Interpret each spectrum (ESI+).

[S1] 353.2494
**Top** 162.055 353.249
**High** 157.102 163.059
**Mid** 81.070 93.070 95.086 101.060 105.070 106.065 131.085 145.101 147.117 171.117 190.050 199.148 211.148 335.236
Best ion formula, uncertain: C24H33O2+. This scan alone may not settle the call. Retention time: 3.9 min.

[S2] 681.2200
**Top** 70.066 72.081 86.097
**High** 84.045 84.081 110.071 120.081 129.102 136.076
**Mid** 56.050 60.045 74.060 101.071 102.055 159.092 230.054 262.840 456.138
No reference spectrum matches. No confident formula. By mass alone: 159.092 C10H11N2+, 110.071 C5H8N3+, 102.055 C4H8NO2+, 101.071 C4H9N2O+, 86.097 C5H12N+, 84.081 C5H10N+, 84.045 C4H6NO+, 74.060 C3H8NO+, 72.081 C4H10N+, 70.066 C4H8N+, 56.050 C3H6N+. Retention time: 4.0 min.

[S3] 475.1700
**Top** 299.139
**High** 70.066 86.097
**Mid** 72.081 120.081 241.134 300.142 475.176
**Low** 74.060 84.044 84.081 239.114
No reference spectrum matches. Ranked ion formulas (unconfirmed): C23H27N2O9+, score 0.13. Mass differences fit C6H8O6 to 299.139. By mass alone: 86.097 C5H12N+, 70.066 C4H8N+. Retention time: 4.0 min.

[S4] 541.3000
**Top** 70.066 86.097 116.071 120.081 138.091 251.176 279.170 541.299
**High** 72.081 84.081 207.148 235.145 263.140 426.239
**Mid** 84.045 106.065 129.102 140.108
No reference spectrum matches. No confident formula. By mass alone: 140.108 C8H14NO+, 116.071 C5H10NO2+, 106.065 C7H8N+, 86.097 C5H12N+, 84.081 C5H10N+, 84.045 C4H6NO+, 72.081 C4H10N+, 70.066 C4H8N+. Retention time: 4.0 min.

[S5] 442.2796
**Top** 130.050
**High** 72.081 84.045 137.060 [C8H9O2+] 177.055 [C10H9O3+] 250.144 [C14H20NO3+] 267.170 277.217 [C18H29O2+]
**Mid** 59.050 [C3H7O+] 70.066 86.097 131.070 [C6H11O3+] 148.061 206.118 [C12H16NO2+] 265.155 295.226 [C18H31O3+] 323.093 442.278 [C23H40NO7+ precursor]
Best ion formula, uncertain: C23H40NO7+. The call may need more than this one scan. Retention time: 4.0 min.

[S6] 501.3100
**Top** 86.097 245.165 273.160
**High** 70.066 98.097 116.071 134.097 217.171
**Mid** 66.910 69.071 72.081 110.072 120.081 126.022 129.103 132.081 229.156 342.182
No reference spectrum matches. No confident formula. By mass alone: 134.097 C9H12N+, 132.081 C9H10N+, 116.071 C5H10NO2+, 98.097 C6H12N+, 86.097 C5H12N+, 72.081 C4H10N+, 70.066 C4H8N+, 69.071 C5H9+. Retention time: 4.0 min.

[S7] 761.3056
**Top** 70.066 [C4H8N+] 84.081 [C5H10N+] 86.097 [C5H12N+] 120.081 285.124 [C16H17N2O3+] 299.139 [C17H19N2O3+] 585.271
**High** 56.050 [C3H6N+] 72.081 [C4H10N+] 84.045 [C4H6NO+] 110.072 [C5H8N3+] 129.103 215.140 [C10H19N2O3+] 227.119 [C14H15N2O+] 267.114 [C16H15N2O2+] 287.140 [C16H19N2O3+] 568.246
**Mid** 586.276
[M+H]+ of C39H44N4O12; a weak lead is C=CC1=C(C)C(=CC2=NC(Cc3[nH]c(C=C4NC(=O)C(C)=C4C=C)c(C)c3CCC(=O)OC3OC(C(=O)O)C(O)C(O)C3O)C(CCC(=O)O)=C2C)NC1=O or something close to it. Retention time: 4.0 min.
Ranked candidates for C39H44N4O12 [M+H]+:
C=CC1=C(C)C(=CC2=NC(Cc3[nH]c(C=C4NC(=O)C(C)=C4C=C)c(C)c3CCC(=O)OC3OC(C(=O)O)C(O)C(O)C3O)C(CCC(=O)O)=C2C)NC1=O, p=24%
Bilirubin glucuronide, C=CC1=C(C)C(=Cc2[nH]c(Cc3[nH]c(C=C4NC(=O)C(C)=C4C=C)c(C)c3CCC(=O)O)c(CCC(=O)OC3OC(C(=O)O)C(O)C(O)C3O)c2C)NC1=O, p=21%
C=CC1=C(C)C(=Cc2[nH]c(Cc3[nH]c(C=C4NC(=O)C(C)=C4C=C)c(C)c3CCC(=O)OC3C(O)C(O)OC(C(=O)O)C3O)c(CCC(=O)O)c2C)NC1=O, p=4%
C=CC1=C(C)C(=Cc2[nH]c(Cc3[nH]c(C=C4NC(=O)C(C)=C4C=C)c(C)c3CCC(=O)O)c(CCC(=O)OC3C(O)C(O)OC(C(=O)O)C3O)c2C)NC1=O, p=4%
not listed, p=47%

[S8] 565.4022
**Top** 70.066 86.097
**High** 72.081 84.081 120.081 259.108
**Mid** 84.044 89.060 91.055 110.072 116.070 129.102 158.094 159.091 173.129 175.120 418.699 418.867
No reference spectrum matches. No confident formula. By mass alone: 159.091 C10H11N2+, 116.070 C5H10NO2+, 110.072 C5H8N3+, 91.055 C7H7+, 89.060 C4H9O2+, 86.097 C5H12N+, 84.081 C5H10N+, 84.044 C4H6NO+, 72.081 C4H10N+, 70.066 C4H8N+. Retention time: 4.0 min.

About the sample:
Species: Mus musculus
Mass spectrometer: Q Exactive
Sample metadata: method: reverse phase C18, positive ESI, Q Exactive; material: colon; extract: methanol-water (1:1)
Project: ABX 3D Mouse Plates 1-16
Keywords: 3DMouse
